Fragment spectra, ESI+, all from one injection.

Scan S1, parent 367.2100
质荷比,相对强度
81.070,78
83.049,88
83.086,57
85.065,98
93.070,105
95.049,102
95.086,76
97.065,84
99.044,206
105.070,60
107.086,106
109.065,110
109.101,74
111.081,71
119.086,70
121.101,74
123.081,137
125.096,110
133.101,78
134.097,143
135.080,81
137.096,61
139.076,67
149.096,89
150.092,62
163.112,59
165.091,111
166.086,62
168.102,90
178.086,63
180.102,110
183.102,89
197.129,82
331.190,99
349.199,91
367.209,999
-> Ion C18H32NaO6+, likely [M+Na]+ of C18H32O6; structure open. This ion alone may not settle the call. (p = 0.77). Retention time: 3.3 min.
Peak formulas, by exact mass: m/z 367.209 C18H32NaO6+ precursor | m/z 349.199 C18H30NaO5+ (loss of H2O) | m/z 183.102 C10H15O3+ (loss of C8H17NaO3) | m/z 165.091 C10H13O2+ | m/z 163.112 C11H15O+ | m/z 149.096 C10H13O+ | m/z 139.076 C8H11O2+ | m/z 137.096 C9H13O+ | m/z 135.080 C9H11O+ | m/z 133.101 C10H13+ | m/z 125.096 C8H13O+ | m/z 123.081 C8H11O+ | m/z 121.101 C9H13+ | m/z 119.086 C9H11+ | m/z 111.081 C7H11O+ | m/z 109.101 C8H13+ | m/z 109.065 C7H9O+ | m/z 107.086 C8H11+ | m/z 105.070 C8H9+ | m/z 99.044 C5H7O2+ | m/z 97.065 C6H9O+ | m/z 95.086 C7H11+ | m/z 95.049 C6H7O+ | m/z 93.070 C7H9+ | m/z 85.065 C5H9O+ | m/z 83.086 C6H11+ | m/z 83.049 C5H7O+ | m/z 81.070 C6H9+

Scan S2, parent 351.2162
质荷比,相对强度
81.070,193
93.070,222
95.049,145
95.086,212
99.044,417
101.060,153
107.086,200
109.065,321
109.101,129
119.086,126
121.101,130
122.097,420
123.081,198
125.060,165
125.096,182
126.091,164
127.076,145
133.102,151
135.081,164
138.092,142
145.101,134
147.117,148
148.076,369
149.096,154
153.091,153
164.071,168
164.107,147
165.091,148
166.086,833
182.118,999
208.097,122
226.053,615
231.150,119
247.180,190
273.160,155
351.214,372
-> Composition C20H31O5+; not identified further. This scan alone may not settle the call. (p = 0.96). Retention time: 3.4 min.
Peak formulas, by exact mass: m/z 351.214 C20H31O5+ precursor | m/z 165.091 C10H13O2+ (loss of C10H18O3) | m/z 153.091 C9H13O2+ (loss of C11H18O3) | m/z 149.096 C10H13O+ | m/z 147.117 C11H15+ | m/z 145.101 C11H13+ | m/z 135.081 C9H11O+ | m/z 133.102 C10H13+ | m/z 127.076 C7H11O2+ | m/z 125.096 C8H13O+ | m/z 125.060 C7H9O2+ | m/z 123.081 C8H11O+ | m/z 121.101 C9H13+ | m/z 119.086 C9H11+ | m/z 109.101 C8H13+ | m/z 109.065 C7H9O+ | m/z 107.086 C8H11+ | m/z 101.060 C5H9O2+ | m/z 99.044 C5H7O2+ | m/z 95.086 C7H11+ | m/z 95.049 C6H7O+ | m/z 93.070 C7H9+ | m/z 81.070 C6H9+

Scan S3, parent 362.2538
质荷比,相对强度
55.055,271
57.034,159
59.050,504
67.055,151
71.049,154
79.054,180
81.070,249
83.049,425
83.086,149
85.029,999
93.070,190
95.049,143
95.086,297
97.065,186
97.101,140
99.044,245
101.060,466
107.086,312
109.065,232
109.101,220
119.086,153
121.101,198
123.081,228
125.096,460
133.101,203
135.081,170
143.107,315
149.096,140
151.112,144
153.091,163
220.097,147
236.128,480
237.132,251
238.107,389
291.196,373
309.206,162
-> Ion C18H36NO6+, likely [M+NH4]+ of C18H32O6; structure open. (p = 0.87). Retention time: 3.5 min.
Peak formulas, by exact mass: m/z 309.206 C18H29O4+ (loss of 2 H2O + NH3) | m/z 291.196 C18H27O3+ (loss of H9NO3) | m/z 153.091 C9H13O2+ | m/z 151.112 C10H15O+ | m/z 149.096 C10H13O+ | m/z 143.107 C8H15O2+ | m/z 135.081 C9H11O+ | m/z 133.101 C10H13+ | m/z 125.096 C8H13O+ | m/z 123.081 C8H11O+ | m/z 121.101 C9H13+ | m/z 119.086 C9H11+ | m/z 109.101 C8H13+ | m/z 109.065 C7H9O+ | m/z 107.086 C8H11+ | m/z 101.060 C5H9O2+ | m/z 99.044 C5H7O2+ | m/z 97.101 C7H13+ | m/z 97.065 C6H9O+ | m/z 95.086 C7H11+ | m/z 95.049 C6H7O+ | m/z 93.070 C7H9+ | m/z 85.029 C4H5O2+ | m/z 83.086 C6H11+ | m/z 83.049 C5H7O+ | m/z 81.070 C6H9+ | m/z 79.054 C6H7+ | m/z 71.049 C4H7O+ | m/z 67.055 C5H7+ | m/z 59.050 C3H7O+ | m/z 57.034 C3H5O+ | m/z 55.055 C4H7+

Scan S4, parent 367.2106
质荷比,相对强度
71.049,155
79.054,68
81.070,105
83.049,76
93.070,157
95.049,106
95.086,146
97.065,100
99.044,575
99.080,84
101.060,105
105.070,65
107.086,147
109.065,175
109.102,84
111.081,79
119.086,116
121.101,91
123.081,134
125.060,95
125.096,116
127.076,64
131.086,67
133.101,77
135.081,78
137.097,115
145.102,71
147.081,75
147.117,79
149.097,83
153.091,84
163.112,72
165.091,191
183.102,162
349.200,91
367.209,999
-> Ion C18H32NaO6+, likely [M+Na]+ of C18H32O6; structure open. This ion alone may not settle the call. (p = 0.79). Retention time: 3.5 min.
Peak formulas, by exact mass: m/z 367.209 C18H32NaO6+ precursor | m/z 349.200 C18H30NaO5+ (loss of H2O) | m/z 183.102 C10H15O3+ (loss of C8H17NaO3) | m/z 165.091 C10H13O2+ | m/z 163.112 C11H15O+ | m/z 153.091 C9H13O2+ | m/z 149.097 C10H13O+ | m/z 147.117 C11H15+ | m/z 147.081 C10H11O+ | m/z 145.102 C11H13+ | m/z 137.097 C9H13O+ | m/z 135.081 C9H11O+ | m/z 133.101 C10H13+ | m/z 131.086 C10H11+ | m/z 127.076 C7H11O2+ | m/z 125.096 C8H13O+ | m/z 125.060 C7H9O2+ | m/z 123.081 C8H11O+ | m/z 121.101 C9H13+ | m/z 119.086 C9H11+ | m/z 111.081 C7H11O+ | m/z 109.102 C8H13+ | m/z 109.065 C7H9O+ | m/z 107.086 C8H11+ | m/z 105.070 C8H9+ | m/z 101.060 C5H9O2+ | m/z 99.080 C6H11O+ | m/z 99.044 C5H7O2+ | m/z 97.065 C6H9O+ | m/z 95.086 C7H11+ | m/z 95.049 C6H7O+ | m/z 93.070 C7H9+ | m/z 83.049 C5H7O+ | m/z 81.070 C6H9+ | m/z 79.054 C6H7+ | m/z 71.049 C4H7O+

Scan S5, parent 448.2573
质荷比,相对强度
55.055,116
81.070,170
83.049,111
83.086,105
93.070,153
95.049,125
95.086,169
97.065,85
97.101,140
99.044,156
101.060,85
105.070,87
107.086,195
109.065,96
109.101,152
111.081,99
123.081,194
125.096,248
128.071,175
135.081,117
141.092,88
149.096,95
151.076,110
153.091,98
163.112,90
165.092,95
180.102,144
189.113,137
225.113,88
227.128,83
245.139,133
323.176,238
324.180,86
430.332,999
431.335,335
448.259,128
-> Low-mass fragments fit 165.092 C10H13O2+, 163.112 C11H15O+, 153.091 C9H13O2+, 151.076 C9H11O2+, 149.096 C10H13O+, 141.092 C8H13O2+, 135.081 C9H11O+, 128.071 C6H10NO2+, 125.096 C8H13O+, 123.081 C8H11O+, 111.081 C7H11O+, 109.101 C8H13+, 109.065 C7H9O+, 107.086 C8H11+, 105.070 C8H9+, 101.060 C5H9O2+, 99.044 C5H7O2+, 97.101 C7H13+, 97.065 C6H9O+, 95.086 C7H11+, 95.049 C6H7O+, 93.070 C7H9+, 83.086 C6H11+, 83.049 C5H7O+, 81.070 C6H9+, 55.055 C4H7+. Retention time: 3.6 min.

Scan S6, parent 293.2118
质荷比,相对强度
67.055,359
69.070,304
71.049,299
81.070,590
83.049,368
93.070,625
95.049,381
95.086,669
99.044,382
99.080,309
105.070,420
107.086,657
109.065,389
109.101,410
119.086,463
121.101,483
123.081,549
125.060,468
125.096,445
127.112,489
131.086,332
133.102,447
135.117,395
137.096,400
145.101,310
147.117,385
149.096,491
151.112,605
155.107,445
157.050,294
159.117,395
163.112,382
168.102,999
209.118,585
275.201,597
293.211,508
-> Composition C18H29O3+; not identified further. (p = 1.00). Retention time: 3.7 min.
Peak formulas, by exact mass: m/z 293.211 C18H29O3+ precursor | m/z 275.201 C18H27O2+ (loss of H2O) | m/z 209.118 C12H17O3+ (loss of C6H12) | m/z 163.112 C11H15O+ (loss of C7H14O2) | m/z 159.117 C12H15+ (loss of C6H14O3) | m/z 155.107 C9H15O2+ (loss of C9H14O) | m/z 151.112 C10H15O+ (loss of C8H14O2) | m/z 149.096 C10H13O+ (loss of C8H16O2) | m/z 147.117 C11H15+ (loss of C7H14O3) | m/z 145.101 C11H13+ (loss of C7H16O3) | m/z 137.096 C9H13O+ (loss of C9H16O2) | m/z 135.117 C10H15+ (loss of C8H14O3) | m/z 133.102 C10H13+ (loss of C8H16O3) | m/z 131.086 C10H11+ (loss of C8H18O3) | m/z 127.112 C8H15O+ (loss of C10H14O2) | m/z 125.096 C8H13O+ (loss of C10H16O2) | m/z 125.060 C7H9O2+ (loss of C11H20O) | m/z 123.081 C8H11O+ (loss of C10H18O2) | m/z 121.101 C9H13+ (loss of C9H16O3) | m/z 119.086 C9H11+ (loss of C9H18O3) | m/z 109.101 C8H13+ (loss of C10H16O3) | m/z 109.065 C7H9O+ (loss of C11H20O2) | m/z 107.086 C8H11+ (loss of C10H18O3) | m/z 105.070 C8H9+ (loss of C10H20O3) | m/z 99.080 C6H11O+ (loss of C12H18O2) | m/z 99.044 C5H7O2+ (loss of C13H22O) | m/z 95.086 C7H11+ (loss of C11H18O3) | m/z 95.049 C6H7O+ (loss of C12H22O2) | m/z 93.070 C7H9+ | m/z 83.049 C5H7O+ | m/z 81.070 C6H9+ | m/z 71.049 C4H7O+ | m/z 69.070 C5H9+ | m/z 67.055 C5H7+

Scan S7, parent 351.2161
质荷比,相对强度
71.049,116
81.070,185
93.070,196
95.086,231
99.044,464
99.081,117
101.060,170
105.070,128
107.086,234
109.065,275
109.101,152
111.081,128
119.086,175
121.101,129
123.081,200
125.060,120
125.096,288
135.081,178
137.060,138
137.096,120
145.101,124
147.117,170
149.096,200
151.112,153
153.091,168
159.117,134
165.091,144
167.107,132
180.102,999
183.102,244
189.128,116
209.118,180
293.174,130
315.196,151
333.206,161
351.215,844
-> Ion C20H31O5+, likely [M+H]+ of C20H30O5; structure open. (p = 0.84). Retention time: 3.8 min.
Ranked candidates for C20H30O5 [M+H]+: Chalcolactone, CC1CC(C)C(O)C(C)C(=O)CC(=O)OC(C)C(C)C=CC=CC1=O 21% | not listed 79%
Peak formulas, by exact mass: m/z 351.215 C20H31O5+ precursor | m/z 333.206 C20H29O4+ (loss of H2O) | m/z 315.196 C20H27O3+ (loss of 2 H2O) | m/z 293.174 C17H25O4+ (loss of C3H6O) | m/z 209.118 C12H17O3+ (loss of C8H14O2) | m/z 189.128 C13H17O+ (loss of C7H14O4) | m/z 183.102 C10H15O3+ (loss of C10H16O2) | m/z 167.107 C10H15O2+ (loss of C10H16O3) | m/z 165.091 C10H13O2+ (loss of C10H18O3) | m/z 159.117 C12H15+ (loss of C8H16O5) | m/z 153.091 C9H13O2+ (loss of C11H18O3) | m/z 151.112 C10H15O+ | m/z 149.096 C10H13O+ | m/z 147.117 C11H15+ | m/z 145.101 C11H13+ | m/z 137.096 C9H13O+ | m/z 137.060 C8H9O2+ | m/z 135.081 C9H11O+ | m/z 125.096 C8H13O+ | m/z 125.060 C7H9O2+ | m/z 123.081 C8H11O+ | m/z 121.101 C9H13+ | m/z 119.086 C9H11+ | m/z 111.081 C7H11O+ | m/z 109.101 C8H13+ | m/z 109.065 C7H9O+ | m/z 107.086 C8H11+ | m/z 105.070 C8H9+ | m/z 101.060 C5H9O2+ | m/z 99.081 C6H11O+ | m/z 99.044 C5H7O2+ | m/z 95.086 C7H11+ | m/z 93.070 C7H9+ | m/z 81.070 C6H9+ | m/z 71.049 C4H7O+

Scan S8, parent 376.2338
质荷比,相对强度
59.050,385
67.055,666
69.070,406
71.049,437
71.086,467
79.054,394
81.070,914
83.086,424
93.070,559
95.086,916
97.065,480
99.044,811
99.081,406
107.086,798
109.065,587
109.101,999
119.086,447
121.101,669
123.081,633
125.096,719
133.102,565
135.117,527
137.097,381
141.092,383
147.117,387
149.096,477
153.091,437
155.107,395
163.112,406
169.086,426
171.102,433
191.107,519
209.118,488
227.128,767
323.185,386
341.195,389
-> Best ion formula, uncertain: C18H34NO7+. This scan alone may not settle the call. (p = 0.79). Retention time: 4.0 min.
Peak formulas, by exact mass: m/z 323.185 C18H27O5+ (loss of 2 H2O + NH3) | m/z 227.128 C12H19O4+ (loss of C6H15NO3) | m/z 191.107 C12H15O2+ (loss of C6H19NO5) | m/z 171.102 C9H15O3+ | m/z 169.086 C9H13O3+ | m/z 163.112 C11H15O+ | m/z 155.107 C9H15O2+ | m/z 153.091 C9H13O2+ | m/z 149.096 C10H13O+ | m/z 147.117 C11H15+ | m/z 141.092 C8H13O2+ | m/z 137.097 C9H13O+ | m/z 135.117 C10H15+ | m/z 133.102 C10H13+ | m/z 125.096 C8H13O+ | m/z 123.081 C8H11O+ | m/z 121.101 C9H13+ | m/z 119.086 C9H11+ | m/z 109.101 C8H13+ | m/z 109.065 C7H9O+ | m/z 107.086 C8H11+ | m/z 99.081 C6H11O+ | m/z 99.044 C5H7O2+ | m/z 97.065 C6H9O+ | m/z 95.086 C7H11+ | m/z 93.070 C7H9+ | m/z 83.086 C6H11+ | m/z 81.070 C6H9+ | m/z 79.054 C6H7+ | m/z 71.086 C5H11+ | m/z 71.049 C4H7O+ | m/z 69.070 C5H9+ | m/z 67.055 C5H7+ | m/z 59.050 C3H7O+

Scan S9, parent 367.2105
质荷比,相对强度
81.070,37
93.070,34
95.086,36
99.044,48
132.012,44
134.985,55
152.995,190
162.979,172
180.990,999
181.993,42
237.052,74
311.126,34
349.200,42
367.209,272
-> Best ion formula, uncertain: C18H32NaO6+. This scan alone may not settle the call. Retention time: 4.1 min.

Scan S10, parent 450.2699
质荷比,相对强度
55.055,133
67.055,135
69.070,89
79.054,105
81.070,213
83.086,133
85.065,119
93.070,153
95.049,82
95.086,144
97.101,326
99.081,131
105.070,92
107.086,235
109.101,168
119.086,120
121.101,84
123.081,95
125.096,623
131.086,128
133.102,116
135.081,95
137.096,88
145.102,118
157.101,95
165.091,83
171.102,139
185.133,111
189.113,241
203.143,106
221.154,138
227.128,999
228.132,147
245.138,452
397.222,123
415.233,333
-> Best ion formula, uncertain: C21H40NO9+. Retention time: 4.2 min.
Peak formulas, by exact mass: m/z 415.233 C21H35O8+ (loss of H2O + NH3) | m/z 397.222 C21H33O7+ (loss of 2 H2O + NH3) | m/z 245.138 C12H21O5+ | m/z 227.128 C12H19O4+ | m/z 221.154 C14H21O2+ | m/z 203.143 C14H19O+ | m/z 189.113 C9H17O4+ | m/z 185.133 C14H17+ | m/z 171.102 C9H15O3+ | m/z 165.091 C10H13O2+ | m/z 157.101 C12H13+ | m/z 145.102 C11H13+ | m/z 137.096 C9H13O+ | m/z 135.081 C9H11O+ | m/z 133.102 C10H13+ | m/z 131.086 C10H11+ | m/z 125.096 C8H13O+ | m/z 123.081 C8H11O+ | m/z 121.101 C9H13+ | m/z 119.086 C9H11+ | m/z 109.101 C8H13+ | m/z 107.086 C8H11+ | m/z 105.070 C8H9+ | m/z 99.081 C6H11O+ | m/z 97.101 C7H13+ | m/z 95.086 C7H11+ | m/z 95.049 C6H7O+ | m/z 93.070 C7H9+ | m/z 85.065 C5H9O+ | m/z 83.086 C6H11+ | m/z 81.070 C6H9+ | m/z 79.054 C6H7+ | m/z 69.070 C5H9+ | m/z 67.055 C5H7+ | m/z 55.055 C4H7+

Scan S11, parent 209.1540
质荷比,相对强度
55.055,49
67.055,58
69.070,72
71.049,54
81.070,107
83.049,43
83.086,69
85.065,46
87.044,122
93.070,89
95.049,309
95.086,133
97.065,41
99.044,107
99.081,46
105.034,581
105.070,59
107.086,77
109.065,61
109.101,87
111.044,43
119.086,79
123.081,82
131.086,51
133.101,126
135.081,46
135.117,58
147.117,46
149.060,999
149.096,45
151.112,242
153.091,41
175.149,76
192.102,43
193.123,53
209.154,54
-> Best ion formula, uncertain: C13H21O2+. (p = 0.67). Retention time: 4.2 min.
Peak formulas, by exact mass: m/z 209.154 C13H21O2+ precursor | m/z 193.123 C12H17O2+ (loss of CH4) | m/z 153.091 C9H13O2+ (loss of C4H8) | m/z 151.112 C10H15O+ (loss of C3H6O) | m/z 149.096 C10H13O+ (loss of C3H8O) | m/z 147.117 C11H15+ (loss of C2H6O2) | m/z 135.117 C10H15+ (loss of C3H6O2) | m/z 135.081 C9H11O+ (loss of C4H10O) | m/z 133.101 C10H13+ (loss of C3H8O2) | m/z 131.086 C10H11+ (loss of C3H10O2) | m/z 123.081 C8H11O+ (loss of C5H10O) | m/z 119.086 C9H11+ (loss of C4H10O2) | m/z 111.044 C6H7O2+ (loss of C7H14) | m/z 109.101 C8H13+ (loss of C5H8O2) | m/z 109.065 C7H9O+ (loss of C6H12O) | m/z 107.086 C8H11+ (loss of C5H10O2) | m/z 105.070 C8H9+ (loss of C5H12O2) | m/z 105.034 C7H5O+ (loss of C6H16O) | m/z 99.081 C6H11O+ (loss of C7H10O) | m/z 99.044 C5H7O2+ (loss of C8H14) | m/z 97.065 C6H9O+ (loss of C7H12O) | m/z 95.086 C7H11+ (loss of C6H10O2) | m/z 95.049 C6H7O+ (loss of C7H14O) | m/z 93.070 C7H9+ (loss of C6H12O2) | m/z 87.044 C4H7O2+ (loss of C9H14) | m/z 85.065 C5H9O+ (loss of C8H12O) | m/z 83.086 C6H11+ (loss of C7H10O2) | m/z 83.049 C5H7O+ (loss of C8H14O) | m/z 81.070 C6H9+ (loss of C7H12O2) | m/z 71.049 C4H7O+ (loss of C9H14O) | m/z 69.070 C5H9+ (loss of C8H12O2) | m/z 67.055 C5H7+ (loss of C8H14O2) | m/z 55.055 C4H7+ (loss of C9H14O2)

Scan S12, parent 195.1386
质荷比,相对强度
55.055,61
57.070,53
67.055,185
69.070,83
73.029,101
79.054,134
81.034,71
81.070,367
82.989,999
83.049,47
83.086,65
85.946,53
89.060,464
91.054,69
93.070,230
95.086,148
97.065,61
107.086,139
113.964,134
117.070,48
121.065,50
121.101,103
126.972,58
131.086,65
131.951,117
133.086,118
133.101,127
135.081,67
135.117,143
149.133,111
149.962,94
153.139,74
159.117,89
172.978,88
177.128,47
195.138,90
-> Composition C12H19O2+; not identified further. (p = 0.99). Retention time: 4.2 min.
Peak formulas, by exact mass: m/z 195.138 C12H19O2+ precursor | m/z 177.128 C12H17O+ (loss of H2O) | m/z 159.117 C12H15+ (loss of 2 H2O) | m/z 149.133 C11H17+ (loss of CH2O2) | m/z 135.117 C10H15+ (loss of C2H4O2) | m/z 135.081 C9H11O+ (loss of C3H8O) | m/z 133.101 C10H13+ (loss of C2H6O2) | m/z 131.086 C10H11+ (loss of C2H8O2) | m/z 121.101 C9H13+ (loss of C3H6O2) | m/z 121.065 C8H9O+ (loss of C4H10O) | m/z 117.070 C9H9+ (loss of C3H10O2) | m/z 107.086 C8H11+ (loss of C4H8O2) | m/z 97.065 C6H9O+ (loss of C6H10O) | m/z 95.086 C7H11+ (loss of C5H8O2) | m/z 93.070 C7H9+ (loss of C5H10O2) | m/z 91.054 C7H7+ (loss of C5H12O2) | m/z 83.086 C6H11+ (loss of C6H8O2) | m/z 83.049 C5H7O+ (loss of C7H12O) | m/z 81.070 C6H9+ (loss of C6H10O2) | m/z 81.034 C5H5O+ (loss of C7H14O) | m/z 79.054 C6H7+ (loss of C6H12O2) | m/z 73.029 C3H5O2+ (loss of C9H14) | m/z 69.070 C5H9+ (loss of C7H10O2) | m/z 67.055 C5H7+ (loss of C7H12O2) | m/z 57.070 C4H9+ (loss of C8H10O2) | m/z 55.055 C4H7+ (loss of C8H12O2)

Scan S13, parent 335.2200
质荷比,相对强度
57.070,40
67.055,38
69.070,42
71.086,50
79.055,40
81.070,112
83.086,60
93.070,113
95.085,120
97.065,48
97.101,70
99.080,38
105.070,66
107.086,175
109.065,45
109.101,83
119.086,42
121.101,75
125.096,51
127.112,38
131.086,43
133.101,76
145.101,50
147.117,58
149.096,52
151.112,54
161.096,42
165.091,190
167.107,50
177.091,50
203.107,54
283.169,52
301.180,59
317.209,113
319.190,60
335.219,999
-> Best ion formula, uncertain: C18H32NaO4+. This ion alone may not settle the call. (p = 0.86). Retention time: 4.3 min.
Peak formulas, by exact mass: m/z 335.219 C18H32NaO4+ precursor | m/z 317.209 C18H30NaO3+ (loss of H2O) | m/z 177.091 C11H13O2+ (loss of C7H19NaO2) | m/z 167.107 C10H15O2+ (loss of C8H17NaO2) | m/z 165.091 C10H13O2+ (loss of C8H19NaO2) | m/z 161.096 C11H13O+ (loss of C7H19NaO3) | m/z 151.112 C10H15O+ (loss of C8H17NaO3) | m/z 149.096 C10H13O+ (loss of C8H19NaO3) | m/z 147.117 C11H15+ (loss of C7H17NaO4) | m/z 145.101 C11H13+ (loss of C7H19NaO4) | m/z 133.101 C10H13+ | m/z 131.086 C10H11+ | m/z 127.112 C8H15O+ | m/z 125.096 C8H13O+ | m/z 121.101 C9H13+ | m/z 119.086 C9H11+ | m/z 109.101 C8H13+ | m/z 109.065 C7H9O+ | m/z 107.086 C8H11+ | m/z 105.070 C8H9+ | m/z 99.080 C6H11O+ | m/z 97.101 C7H13+ | m/z 97.065 C6H9O+ | m/z 95.085 C7H11+ | m/z 93.070 C7H9+ | m/z 83.086 C6H11+ | m/z 81.070 C6H9+ | m/z 79.055 C6H7+ | m/z 71.086 C5H11+ | m/z 69.070 C5H9+ | m/z 67.055 C5H7+ | m/z 57.070 C4H9+

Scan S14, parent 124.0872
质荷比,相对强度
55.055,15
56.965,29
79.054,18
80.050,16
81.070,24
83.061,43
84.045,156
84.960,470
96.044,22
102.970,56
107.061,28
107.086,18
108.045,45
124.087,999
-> Best ion formula, uncertain: C6H10N3+. The call may need more than this one scan. Retention time: 4.3 min.

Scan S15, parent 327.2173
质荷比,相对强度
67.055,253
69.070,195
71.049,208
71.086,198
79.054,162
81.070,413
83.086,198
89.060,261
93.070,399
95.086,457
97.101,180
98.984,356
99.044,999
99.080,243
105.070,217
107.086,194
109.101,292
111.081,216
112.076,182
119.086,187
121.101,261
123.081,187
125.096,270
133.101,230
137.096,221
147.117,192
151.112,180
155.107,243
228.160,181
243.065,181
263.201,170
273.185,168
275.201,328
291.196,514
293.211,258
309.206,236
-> Ion C18H31O5+, likely [M+H]+ of C18H30O5; structure open. (p = 0.78). Retention time: 4.4 min.
Peak formulas, by exact mass: m/z 309.206 C18H29O4+ (loss of H2O) | m/z 291.196 C18H27O3+ (loss of 2 H2O) | m/z 273.185 C18H25O2+ (loss of 3 H2O) | m/z 263.201 C17H27O2+ (loss of CH2O2 + H2O) | m/z 155.107 C9H15O2+ (loss of C9H16O3) | m/z 151.112 C10H15O+ (loss of C8H16O4) | m/z 147.117 C11H15+ (loss of C7H16O5) | m/z 137.096 C9H13O+ (loss of C9H18O4) | m/z 133.101 C10H13+ (loss of C8H18O5) | m/z 125.096 C8H13O+ | m/z 123.081 C8H11O+ | m/z 121.101 C9H13+ | m/z 119.086 C9H11+ | m/z 111.081 C7H11O+ | m/z 109.101 C8H13+ | m/z 107.086 C8H11+ | m/z 105.070 C8H9+ | m/z 99.080 C6H11O+ | m/z 99.044 C5H7O2+ | m/z 97.101 C7H13+ | m/z 95.086 C7H11+ | m/z 93.070 C7H9+ | m/z 83.086 C6H11+ | m/z 81.070 C6H9+ | m/z 79.054 C6H7+ | m/z 71.086 C5H11+ | m/z 71.049 C4H7O+ | m/z 69.070 C5H9+ | m/z 67.055 C5H7+

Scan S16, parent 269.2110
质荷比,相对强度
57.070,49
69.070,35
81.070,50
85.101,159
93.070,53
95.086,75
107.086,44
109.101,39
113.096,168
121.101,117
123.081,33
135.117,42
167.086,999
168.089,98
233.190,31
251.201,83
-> Composition C16H29O3+; not identified further. Much of the strong signal is not assigned to this ion. Retention time: 4.4 min.

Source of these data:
Sample origin: Homo sapiens
Instrument: Q Exactive
Study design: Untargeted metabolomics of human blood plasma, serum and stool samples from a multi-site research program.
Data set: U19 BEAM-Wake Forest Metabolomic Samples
Tags: Serum, Plasma, Fecal
MassIVE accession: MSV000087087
